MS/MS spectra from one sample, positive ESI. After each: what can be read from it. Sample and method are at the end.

add_spectrum(spectrum_id="S1", prec_mz=605.2945, charge_state="1+", mz=np.array([73.0287, 86.0965, 87.0442, 89.0598, 124.0750, 133.0860, 141.0910, 148.0757, 166.0863, 177.1126, 180.1020, 181.1054, 199.1338, 243.1130, 255.1130, 285.1229, 289.1542, 301.1176, 301.1540, 303.1339, 303.1701, 429.2611, 480.2127]), y=np.array([7, 5, 7, 25, 9, 15, 6, 4, 13, 5, 100, 4, 4, 4, 6, 12, 10, 9, 11, 6, 26, 8, 11]), label=["C3H5O2+", "C5H12N+", "C4H7O2+", "", "C7H10NO+", "", "C8H13O2+", "C9H10NO+", "C9H12NO2+", "", "C10H14NO2+", "", "", "C14H15N2O2+", "C15H15N2O2+", "C16H17N2O3+", "C16H21N2O3+", "C16H17N2O4+", "C17H21N2O3+", "C16H19N2O4+", "C17H23N2O3+", "", "C26H30N3O6+ (C7H11NO lost)"])
Annotation: C33H41N4O7+; most likely C33H40N4O7 as [M+H]+. No structure assigned. Class: Tetrapyrroles and derivatives. Confidence 0.87. Eluted at 4.4 min.

add_spectrum(spectrum_id="S2", prec_mz=826.5468, charge_state="1+", mz=np.array([67.0546, 79.0544, 81.0336, 81.0701, 83.0493, 89.0598, 91.0542, 93.0701, 95.0492, 95.0856, 105.0698, 107.0494, 117.0704, 123.0804, 131.0855, 145.1018, 147.1163, 149.0965, 159.1170, 195.1168, 197.1324, 209.1326, 243.1377, 269.1535, 305.2260, 323.2368, 333.2216, 351.2322, 352.2348, 369.2426, 370.2462, 387.2533, 388.2570, 405.2638, 406.2668, 447.3467]), y=np.array([3, 7, 12, 5, 6, 3, 5, 5, 5, 5, 5, 4, 3, 4, 5, 4, 3, 3, 4, 4, 3, 3, 6, 4, 15, 26, 9, 67, 5, 60, 5, 100, 9, 97, 8, 3]), label=["", "C6H7+", "C5H5O+", "C6H9+", "C5H7O+", "", "C7H7+", "C7H9+", "C6H7O+", "C7H11+", "C8H9+", "", "", "", "C10H11+", "", "", "", "C12H15+", "", "", "", "C16H19O2+", "", "C23H29+", "C23H31O+", "C24H29O+", "C24H31O2+", "", "C24H33O3+", "", "C24H35O4+", "", "C24H37O5+", "", ""])
Annotation: Tentatively 3a-7,12-diketo-cholanic-acid, CC(CCC(=O)O)C1CCC2C3C(=O)CC4CC(O)CCC4(C)C3CC(=O)C12C or a related isomer (C24H36O5, [2M+NH4]+). Class: Steroids and steroid derivatives. Another ion of the same compound would help confirm this. Confidence 0.58. Eluted at 4.4 min.

add_spectrum(spectrum_id="S3", prec_mz=550.3413, charge_state="1+", mz=np.array([58.0418, 73.0287, 73.0651, 80.0546, 81.0701, 86.0965, 87.0441, 89.0598, 95.0855, 102.0676, 107.0855, 109.1012, 124.0807, 133.0860, 144.1019, 146.0939, 147.1167, 155.0989, 159.1167, 177.1123, 188.1030, 221.1384, 381.3151, 393.2099, 399.3260, 411.2207, 412.2235, 417.3361, 429.2315, 430.2341, 447.2423, 447.3452, 509.1791, 527.1968, 528.2016, 550.3409]), y=np.array([6, 34, 9, 18, 5, 5, 22, 100, 6, 18, 5, 6, 11, 54, 10, 6, 5, 5, 5, 22, 5, 7, 14, 15, 20, 32, 5, 6, 36, 5, 10, 6, 8, 31, 5, 13]), label=["", "C3H5O2+", "C4H9O+", "", "C6H9+", "", "C4H7O2+", "", "C7H11+", "", "C8H11+", "C8H13+", "", "", "", "", "C11H15+", "", "C12H15+", "", "", "", "", "", "", "", "", "", "", "", "C22H39O7S+ (C5H13NO lost)", "", "", "", "", "C27H52NO8S+ precursor"])
Annotation: C27H52NO8S+; most likely C27H48O8S as [M+NH4]+. No structure assigned. Another ion of the same compound would help confirm this. Confidence 0.75. Eluted at 4.4 min.

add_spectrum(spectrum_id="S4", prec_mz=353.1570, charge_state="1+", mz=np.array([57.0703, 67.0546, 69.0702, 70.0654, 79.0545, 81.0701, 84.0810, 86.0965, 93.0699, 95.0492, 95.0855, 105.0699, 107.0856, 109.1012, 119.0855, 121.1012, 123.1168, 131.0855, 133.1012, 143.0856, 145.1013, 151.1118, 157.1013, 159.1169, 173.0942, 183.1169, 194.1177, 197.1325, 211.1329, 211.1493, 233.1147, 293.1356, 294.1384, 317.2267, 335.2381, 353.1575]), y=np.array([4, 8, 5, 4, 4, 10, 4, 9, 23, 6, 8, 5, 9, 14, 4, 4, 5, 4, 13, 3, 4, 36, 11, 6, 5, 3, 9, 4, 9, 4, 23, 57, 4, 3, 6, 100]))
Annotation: Losses from the precursor: C2H4O2 to 293.1356. Small ions: 159.1169 C12H15+, 157.1013 C12H13+, 151.1118 C10H15O+, 145.1013 C11H13+, 143.0856 C11H11+, 131.0855 C10H11+, 123.1168 C9H15+, 121.1012 C9H13+, 119.0855 C9H11+, 109.1012 C8H13+, 107.0856 C8H11+, 105.0699 C8H9+, 95.0855 C7H11+, 95.0492 C6H7O+, 93.0699 C7H9+, 86.0965 C5H12N+, 84.0810 C5H10N+, 81.0701 C6H9+, 79.0545 C6H7+, 70.0654 C4H8N+, 69.0702 C5H9+, 67.0546 C5H7+, 57.0703 C4H9+. Commonly read as 86.0965 (leucine or isoleucine immonium), though other structures fit. No confident formula. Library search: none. Eluted at 4.4 min.

add_spectrum(spectrum_id="S5", prec_mz=452.3115, charge_state="1+", mz=np.array([62.0605, 67.0546, 69.0702, 79.0544, 81.0701, 83.0606, 84.0808, 85.0285, 85.0650, 86.0965, 89.0598, 91.0544, 93.0699, 95.0604, 95.0856, 99.0804, 105.0699, 107.0856, 109.1012, 110.0713, 112.0870, 119.0856, 121.1012, 131.0856, 133.1012, 135.1168, 145.1013, 147.1169, 156.0769, 159.1169, 165.0913, 355.2640, 398.3072, 406.3066, 408.3250, 452.3118]), y=np.array([2, 3, 3, 2, 6, 2, 3, 3, 2, 4, 3, 2, 5, 5, 5, 3, 3, 5, 3, 49, 5, 2, 4, 3, 3, 2, 4, 3, 28, 3, 3, 3, 4, 20, 2, 100]), label=["C2H8NO+", "C5H7+", "C5H9+", "C6H7+", "C6H9+", "C4H7N2+", "C5H10N+", "C4H5O2+", "C5H9O+", "C5H12N+", "", "C7H7+", "C7H9+", "C5H7N2+", "C7H11+", "C6H11O+", "C8H9+", "C8H11+", "C8H13+", "C5H8N3+", "C5H10N3+", "C9H11+", "C9H13+", "C10H11+", "", "C10H15+", "C11H13+", "C11H15+", "C6H10N3O2+", "C12H15+", "C10H13O2+", "", "", "C23H40N3O3+ (CH2O2 lost)", "", "C24H42N3O5+ precursor"])
Annotation: C24H42N3O5+; most likely C24H41N3O5 as [M+H]+. No structure assigned. This scan alone may not settle the call. Confidence 0.76. Eluted at 4.4 min.

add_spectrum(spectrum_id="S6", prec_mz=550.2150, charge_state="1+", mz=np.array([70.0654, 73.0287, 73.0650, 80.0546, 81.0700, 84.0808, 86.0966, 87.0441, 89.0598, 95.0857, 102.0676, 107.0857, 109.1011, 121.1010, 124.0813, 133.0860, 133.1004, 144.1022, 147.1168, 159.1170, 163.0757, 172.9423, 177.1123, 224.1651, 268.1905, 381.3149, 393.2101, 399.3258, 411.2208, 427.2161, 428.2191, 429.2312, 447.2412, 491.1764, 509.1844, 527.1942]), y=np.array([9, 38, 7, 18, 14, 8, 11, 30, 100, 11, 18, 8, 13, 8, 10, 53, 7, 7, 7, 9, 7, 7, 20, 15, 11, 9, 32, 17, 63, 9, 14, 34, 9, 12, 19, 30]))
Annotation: Small ions: 159.1170 C12H15+, 147.1168 C11H15+, 144.1022 C7H14NO2+, 121.1010 C9H13+, 109.1011 C8H13+, 107.0857 C8H11+, 95.0857 C7H11+, 89.0598 C4H9O2+, 87.0441 C4H7O2+, 86.0966 C5H12N+, 84.0808 C5H10N+, 81.0700 C6H9+, 73.0650 C4H9O+, 73.0287 C3H5O2+, 70.0654 C4H8N+. Commonly read as 89.0598 (polyethylene glycol unit), though other structures fit. Tentative formulas, best first: C23H36NO14+ (score 0.29, explains 77%). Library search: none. Eluted at 4.5 min.

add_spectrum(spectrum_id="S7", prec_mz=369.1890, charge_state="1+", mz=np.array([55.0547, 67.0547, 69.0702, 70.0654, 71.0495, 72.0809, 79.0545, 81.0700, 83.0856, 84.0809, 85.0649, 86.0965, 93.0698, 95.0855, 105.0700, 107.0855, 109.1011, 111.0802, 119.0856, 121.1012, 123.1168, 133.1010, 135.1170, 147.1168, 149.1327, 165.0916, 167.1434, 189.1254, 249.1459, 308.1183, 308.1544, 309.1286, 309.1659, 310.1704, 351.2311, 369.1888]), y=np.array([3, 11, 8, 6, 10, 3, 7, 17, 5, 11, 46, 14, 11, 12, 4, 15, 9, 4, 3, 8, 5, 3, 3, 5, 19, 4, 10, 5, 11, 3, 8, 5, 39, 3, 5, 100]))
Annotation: Losses from the precursor: C6H12O6 to 189.1254. Small ions: 167.1434 C11H19O+, 165.0916 C10H13O2+, 149.1327 C11H17+, 147.1168 C11H15+, 135.1170 C10H15+, 123.1168 C9H15+, 121.1012 C9H13+, 119.0856 C9H11+, 109.1011 C8H13+, 107.0855 C8H11+, 105.0700 C8H9+, 95.0855 C7H11+, 93.0698 C7H9+, 86.0965 C5H12N+, 85.0649 C5H9O+, 84.0809 C5H10N+, 83.0856 C6H11+, 81.0700 C6H9+, 79.0545 C6H7+, 72.0809 C4H10N+, 71.0495 C4H7O+, 70.0654 C4H8N+, 69.0702 C5H9+, 67.0547 C5H7+, 55.0547 C4H7+. Commonly read as 86.0965 (leucine or isoleucine immonium), 84.0809 (lysine or pipecolate immonium), though other structures fit. No confident formula. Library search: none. Eluted at 4.5 min.

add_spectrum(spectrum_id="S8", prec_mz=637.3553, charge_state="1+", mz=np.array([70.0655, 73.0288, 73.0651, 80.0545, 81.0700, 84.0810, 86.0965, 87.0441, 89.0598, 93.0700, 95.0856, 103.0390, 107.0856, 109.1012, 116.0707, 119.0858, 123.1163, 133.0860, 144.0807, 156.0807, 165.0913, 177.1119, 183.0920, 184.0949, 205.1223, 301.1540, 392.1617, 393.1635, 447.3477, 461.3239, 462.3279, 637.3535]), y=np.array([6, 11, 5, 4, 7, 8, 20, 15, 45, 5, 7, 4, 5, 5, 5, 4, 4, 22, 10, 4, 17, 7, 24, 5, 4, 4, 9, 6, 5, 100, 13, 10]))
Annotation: Losses from the precursor: C6H8O6 to 461.3239. Small ions: 144.0807 C10H10N+, 95.0856 C7H11+, 89.0598 C4H9O2+, 87.0441 C4H7O2+, 86.0965 C5H12N+, 84.0810 C5H10N+, 81.0700 C6H9+, 73.0288 C3H5O2+, 70.0655 C4H8N+. Commonly read as 89.0598 (polyethylene glycol unit), 86.0965 (leucine or isoleucine immonium), though other structures fit. No confident formula. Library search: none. Eluted at 4.5 min.

add_spectrum(spectrum_id="S9", prec_mz=471.3057, charge_state="1+", mz=np.array([56.0500, 57.0704, 81.0700, 83.0856, 84.0445, 84.0808, 85.0649, 86.0965, 89.0597, 93.0699, 95.0855, 99.0803, 107.0855, 109.1012, 121.1013, 123.1168, 125.0961, 133.0860, 143.1067, 145.0495, 145.1013, 162.0761, 165.0911, 184.1697, 191.1064, 202.1074, 262.0965, 302.1955, 324.2167, 331.1862, 371.2180, 371.2589, 372.2623, 373.2641, 424.3072, 471.3065]), y=np.array([6, 6, 26, 5, 12, 17, 13, 13, 16, 6, 11, 6, 9, 7, 6, 32, 7, 8, 10, 10, 6, 16, 8, 7, 6, 44, 8, 6, 23, 12, 50, 6, 10, 6, 5, 100]), label=["C3H6N+", "C4H9+", "C6H9+", "C6H11+", "C4H6NO+", "C5H10N+", "C5H9O+", "C5H12N+", "", "C7H9+", "C7H11+", "C6H11O+", "C8H11+", "C8H13+", "C9H13+", "C9H15+", "C8H13O+", "", "C8H15O2+", "C6H9O4+", "C11H13+", "C6H12NO4+", "C10H13O2+", "C11H22NO+", "C12H15O2+", "C9H16NO4+", "", "C15H28NO5+ (C9H15NO2 lost)", "C18H30NO4+ (C6H13NO3 lost)", "C15H27N2O6+ (C9H16O lost)", "C18H31N2O6+ (C6H12O lost)", "", "", "", "", "C24H43N2O7+ precursor"])
Annotation: Ion formula probably C24H43N2O7+. This scan alone may not settle the call. Confidence 0.76. Eluted at 4.5 min.

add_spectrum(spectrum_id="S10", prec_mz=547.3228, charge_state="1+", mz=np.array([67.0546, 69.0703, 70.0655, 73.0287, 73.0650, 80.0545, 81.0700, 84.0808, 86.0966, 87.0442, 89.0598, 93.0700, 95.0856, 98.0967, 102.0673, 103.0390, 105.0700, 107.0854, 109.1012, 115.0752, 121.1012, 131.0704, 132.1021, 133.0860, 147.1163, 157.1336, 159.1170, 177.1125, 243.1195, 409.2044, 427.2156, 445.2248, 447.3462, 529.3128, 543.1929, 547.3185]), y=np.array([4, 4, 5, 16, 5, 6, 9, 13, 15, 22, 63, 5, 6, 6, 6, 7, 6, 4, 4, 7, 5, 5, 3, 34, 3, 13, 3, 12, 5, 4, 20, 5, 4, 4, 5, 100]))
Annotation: Tentative formulas, best first: C26H47N2O10+ (score 0.70, explains 83%); C27H43N6O6+ (score 0.10, explains 83%). Top candidate: [M+H]+ of C26H46N2O10. Assuming C26H47N2O10+: main product ions: 529.3128 C26H45N2O9+, 243.1195 C7H19N2O7+, 177.1125 C8H17O4+, 159.1170 C12H15+, 157.1336 C8H17N2O+, 147.1163 C11H15+, 132.1021 C6H14NO2+, 131.0704 C6H11O3+, 121.1012 C9H13+, 115.0752 C6H11O2+, 109.1012 C8H13+, 107.0854 C8H11+, 105.0700 C8H9+, 103.0390 C4H7O3+, 98.0967 C6H12N+, 95.0856 C7H11+, 93.0700 C7H9+, 89.0598 C4H9O2+, 87.0442 C4H7O2+, 86.0966 C5H12N+, 84.0808 C5H10N+, 81.0700 C6H9+, 73.0650 C4H9O+, 73.0287 C3H5O2+, 70.0655 C4H8N+, 69.0703 C5H9+, 67.0546 C5H7+. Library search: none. Eluted at 4.5 min.

add_spectrum(spectrum_id="S11", prec_mz=297.1302, charge_state="1+", mz=np.array([67.0546, 95.0856, 155.1067, 215.1281, 237.1098, 297.1304]), y=np.array([4, 73, 7, 7, 35, 100]), label=["C5H7+", "C7H11+", "C9H15O2+ (C4H7NaO4 lost)", "C11H19O4+ (C2H3NaO2 lost)", "C11H18NaO4+ (C2H4O2 lost)", "C13H22NaO6+ precursor"])
Annotation: C13H22NaO6+; most likely C13H22O6 as [M+Na]+. No structure assigned. Confidence 0.87. Eluted at 4.5 min.
Chance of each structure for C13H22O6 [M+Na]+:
- 0.05 (3,5-diacetyloxy-2,4-dimethylpentyl) acetate, CC(=O)OCC(C)C(OC(C)=O)C(C)COC(C)=O
- 0.05 2,2-bis(acetyloxymethyl)pentyl acetate, CCCC(COC(C)=O)(COC(C)=O)COC(C)=O
- 0.04 4,7-diacetyloxyheptyl acetate, CC(=O)OCCCC(CCCOC(C)=O)OC(C)=O
- 0.86 other

add_spectrum(spectrum_id="S12", prec_mz=589.3021, charge_state="1+", mz=np.array([73.0287, 81.0700, 87.0441, 89.0598, 133.0860, 145.1011, 159.1169, 213.1637, 227.1792, 245.1533, 299.1385, 301.1538, 319.2414, 333.1831, 337.2526, 346.1917, 348.2072, 355.2634, 356.2668, 373.2739, 374.2775, 392.1971, 405.2051, 406.2126, 421.2360, 447.2156, 464.2182, 465.2251, 466.2318, 589.3023]), y=np.array([4, 3, 4, 9, 5, 4, 5, 6, 3, 6, 10, 6, 5, 17, 6, 32, 32, 100, 38, 45, 18, 11, 7, 19, 14, 4, 76, 41, 9, 20]), label=["", "", "", "", "", "C11H13+", "C12H15+", "C16H21+", "", "C16H21O2+", "C17H19N2O3+", "C17H21N2O3+", "C24H31+", "C21H23N3O+•", "C24H33O+", "C22H24N3O+", "C22H26N3O+", "C24H35O2+", "", "", "", "C23H26N3O3+ (C10H15NO3 lost)", "C26H29O4+ (C7H12N4O2 lost)", "C24H28N3O3+ (C9H13NO3 lost)", "", "C28H31O5+ (C5H10N4O lost)", "C26H30N3O5+ (C7H11NO lost)", "", "C26H32N3O5+ (C7H9NO lost)", "C33H41N4O6+ precursor"])
Annotation: Ion formula probably C33H41N4O6+. Class: Tetrapyrroles and derivatives. Confidence 0.59. Eluted at 4.5 min.
Chance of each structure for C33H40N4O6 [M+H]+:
- 0.38 C=CC1=C(C)C(CC2=NC(=Cc3[nH]c(CC4NC(=O)C(C)=C4CC)c(C)c3CCC(=O)O)C(CCC(=O)O)=C2C)NC1=O
- 0.62 other

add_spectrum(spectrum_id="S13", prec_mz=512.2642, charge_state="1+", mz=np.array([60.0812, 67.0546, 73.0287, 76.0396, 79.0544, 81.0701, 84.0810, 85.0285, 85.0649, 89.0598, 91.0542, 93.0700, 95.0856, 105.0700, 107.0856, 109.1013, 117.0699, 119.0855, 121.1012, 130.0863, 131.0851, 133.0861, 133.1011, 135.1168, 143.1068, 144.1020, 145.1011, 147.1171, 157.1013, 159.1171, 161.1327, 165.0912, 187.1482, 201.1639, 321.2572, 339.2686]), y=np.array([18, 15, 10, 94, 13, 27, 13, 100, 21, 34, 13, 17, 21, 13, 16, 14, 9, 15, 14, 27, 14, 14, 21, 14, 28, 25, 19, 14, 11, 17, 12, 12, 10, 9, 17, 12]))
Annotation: Tentative formulas, best first: C29H38NO7+ (score 0.82, explains 100%). Assuming C29H38NO7+: peaks explained: 339.2686 C24H35O+, 321.2572 C24H33+, 201.1639 C15H21+, 187.1482 C14H19+, 165.0912 C10H13O2+, 161.1327 C12H17+, 159.1171 C12H15+, 157.1013 C12H13+, 147.1171 C11H15+, 145.1011 C11H13+, 144.1020 C7H14NO2+, 143.1068 C8H15O2+, 135.1168 C10H15+, 131.0851 C10H11+, 130.0863 C6H12NO2+, 121.1012 C9H13+, 119.0855 C9H11+, 117.0699 C9H9+, 109.1013 C8H13+, 107.0856 C8H11+, 105.0700 C8H9+, 95.0856 C7H11+, 93.0700 C7H9+, 91.0542 C7H7+, 85.0649 C5H9O+, 85.0285 C4H5O2+, 84.0810 C5H10N+, 81.0701 C6H9+, 79.0544 C6H7+, 76.0396 C2H6NO2+, 73.0287 C3H5O2+, 67.0546 C5H7+, 60.0812 C3H10N+. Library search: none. Eluted at 4.5 min.

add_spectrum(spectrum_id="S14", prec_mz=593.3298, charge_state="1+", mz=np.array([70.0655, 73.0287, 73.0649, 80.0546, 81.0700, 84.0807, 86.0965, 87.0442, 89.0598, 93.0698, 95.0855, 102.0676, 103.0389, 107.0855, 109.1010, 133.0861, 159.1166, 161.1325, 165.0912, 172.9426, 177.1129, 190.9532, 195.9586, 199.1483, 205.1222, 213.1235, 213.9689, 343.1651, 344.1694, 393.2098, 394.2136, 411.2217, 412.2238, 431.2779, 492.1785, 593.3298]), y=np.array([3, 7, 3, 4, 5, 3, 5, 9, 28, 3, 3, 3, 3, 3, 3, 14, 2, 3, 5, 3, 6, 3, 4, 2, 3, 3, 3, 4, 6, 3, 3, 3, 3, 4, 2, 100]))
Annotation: Losses from the precursor: C6H10O5 to 431.2779. Small ions: 161.1325 C12H17+, 159.1166 C12H15+, 109.1010 C8H13+, 107.0855 C8H11+, 103.0389 C4H7O3+, 95.0855 C7H11+, 93.0698 C7H9+, 89.0598 C4H9O2+, 87.0442 C4H7O2+, 86.0965 C5H12N+, 84.0807 C5H10N+, 81.0700 C6H9+, 73.0649 C4H9O+, 73.0287 C3H5O2+, 70.0655 C4H8N+. Commonly read as 89.0598 (polyethylene glycol unit), 86.0965 (leucine or isoleucine immonium), though other structures fit. No confident formula. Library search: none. Eluted at 4.5 min.

add_spectrum(spectrum_id="S15", prec_mz=488.2677, charge_state="1+", mz=np.array([60.0812, 67.0545, 79.0544, 81.0700, 84.0809, 85.0285, 86.0317, 86.0965, 89.0597, 93.0699, 95.0855, 105.0699, 107.0857, 109.1012, 119.0856, 121.1013, 130.0863, 133.0859, 133.1011, 135.1167, 144.1019, 145.1012, 147.1171, 159.1170, 161.1325, 165.0915, 205.1225, 205.1586, 307.1895, 337.2521, 355.2635, 356.2673, 373.2740, 374.2773, 447.3465, 470.3297]), y=np.array([12, 8, 6, 15, 10, 100, 6, 9, 13, 12, 14, 8, 12, 7, 6, 14, 13, 7, 7, 9, 14, 7, 7, 10, 6, 6, 6, 6, 7, 10, 54, 6, 68, 6, 6, 18]), label=["", "C5H7+", "C6H7+", "C6H9+", "", "C4H5O2+", "", "", "", "C7H9+", "C7H11+", "C8H9+", "C8H11+", "C8H13+", "C9H11+", "C9H13+", "", "", "", "C10H15+", "", "C11H13+", "C11H15+", "C12H15+", "C12H17+", "C10H13O2+", "C13H17O2+", "C14H21O+", "C18H27O4+ (C6H15NO3S lost)", "", "", "", "", "", "", ""])
Annotation: C24H42NO7S+; most likely C24H38O7S as [M+NH4]+. No structure assigned. This scan alone may not settle the call. Confidence 0.70. Eluted at 4.5 min.

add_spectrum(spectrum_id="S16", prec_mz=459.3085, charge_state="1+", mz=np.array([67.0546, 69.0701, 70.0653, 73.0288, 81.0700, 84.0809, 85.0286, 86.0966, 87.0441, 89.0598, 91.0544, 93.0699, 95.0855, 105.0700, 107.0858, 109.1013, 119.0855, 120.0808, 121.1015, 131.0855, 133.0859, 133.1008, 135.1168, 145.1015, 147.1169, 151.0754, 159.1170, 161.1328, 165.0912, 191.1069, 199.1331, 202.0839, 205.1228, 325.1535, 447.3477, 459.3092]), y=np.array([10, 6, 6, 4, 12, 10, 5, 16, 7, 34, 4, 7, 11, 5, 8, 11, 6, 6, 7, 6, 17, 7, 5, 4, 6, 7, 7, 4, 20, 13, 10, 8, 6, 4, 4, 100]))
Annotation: Small ions: 161.1328 C12H17+, 159.1170 C12H15+, 147.1169 C11H15+, 145.1015 C11H13+, 135.1168 C10H15+, 131.0855 C10H11+, 121.1015 C9H13+, 120.0808 C8H10N+, 119.0855 C9H11+, 109.1013 C8H13+, 107.0858 C8H11+, 105.0700 C8H9+, 95.0855 C7H11+, 93.0699 C7H9+, 91.0544 C7H7+, 89.0598 C4H9O2+, 87.0441 C4H7O2+, 86.0966 C5H12N+, 85.0286 C4H5O2+, 84.0809 C5H10N+, 81.0700 C6H9+, 73.0288 C3H5O2+, 70.0653 C4H8N+, 69.0701 C5H9+, 67.0546 C5H7+. Commonly read as 120.0808 (phenylalanine immonium), 89.0598 (polyethylene glycol unit), 86.0966 (leucine or isoleucine immonium), though other structures fit. No confident formula. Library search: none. Eluted at 4.5 min.

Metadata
Source: Homo sapiens
Mass spectrometer: Q Exactive
Study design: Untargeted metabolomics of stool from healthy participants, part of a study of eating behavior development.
Sample metadata: method: C18 RP-UHPLC, Q Exactive, positive mode; material: stool; extract: ethanol-water (9:1); clinical group: healthy
Project: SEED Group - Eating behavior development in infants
